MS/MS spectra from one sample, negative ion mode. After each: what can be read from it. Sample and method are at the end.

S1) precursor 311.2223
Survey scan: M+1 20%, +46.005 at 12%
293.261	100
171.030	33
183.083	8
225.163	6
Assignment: Ion formula probably C18H31O4-. Some main peaks are unassigned, so the spectrum may be mixed. Observed at 4183 s. Collision energy 35.

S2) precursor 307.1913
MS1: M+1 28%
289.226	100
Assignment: Ion formula probably C18H27O4-. A better scan would help confirm this. Some main peaks are unassigned, so the spectrum may be mixed. Observed at 4325 s. Collision energy 35.

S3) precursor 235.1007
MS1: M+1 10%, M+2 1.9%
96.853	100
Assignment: Ion formula probably C10H19O4S-. A better scan would help confirm this. Some main peaks are unassigned, so the spectrum may be mixed. Observed at 3871 s. Collision energy 35.

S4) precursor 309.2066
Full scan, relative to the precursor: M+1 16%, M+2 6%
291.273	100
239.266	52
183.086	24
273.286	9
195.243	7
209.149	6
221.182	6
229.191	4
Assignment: Composition C18H29O4-; not identified further. A better scan would help confirm this. Some main peaks are unassigned, so the spectrum may be mixed. Observed at 4275 s. Collision energy 35.

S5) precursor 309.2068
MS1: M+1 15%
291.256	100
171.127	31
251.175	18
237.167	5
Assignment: Composition C18H29O4-; not identified further. A better scan would help confirm this. Some main peaks are unassigned, so the spectrum may be mixed. Observed at 4042 s. Collision energy 35.

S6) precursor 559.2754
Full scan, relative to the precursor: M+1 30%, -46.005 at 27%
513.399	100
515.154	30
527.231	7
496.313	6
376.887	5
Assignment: Ion formula probably C27H43O12-. A better scan would help confirm this. Some main peaks are unassigned, so the spectrum may be mixed. Observed at 3875 s. Collision energy 35.

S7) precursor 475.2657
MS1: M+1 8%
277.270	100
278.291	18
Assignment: Composition C23H41NO7P-; not identified further. What was isolated is the M+1 isotope of that ion. Observed at 4499 s. Collision energy 35.

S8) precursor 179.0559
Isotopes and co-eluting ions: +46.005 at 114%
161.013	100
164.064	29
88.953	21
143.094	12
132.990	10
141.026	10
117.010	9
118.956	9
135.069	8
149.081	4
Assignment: Ion formula probably C6H11O6-. A better scan would help confirm this. Some main peaks are unassigned, so the spectrum may be mixed. Observed at 4113 s. Collision energy 35.

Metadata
Listed for the study as a whole: Petroselinum crispum, blank sample
Acquired on: LTQ-FT (Thermo Fisher Scientific)
Sample metadata: organism: Petroselinum crispum; tissue: shoot; cultivar: Paramount
Data set: LC-MS analysis of parsley
Repository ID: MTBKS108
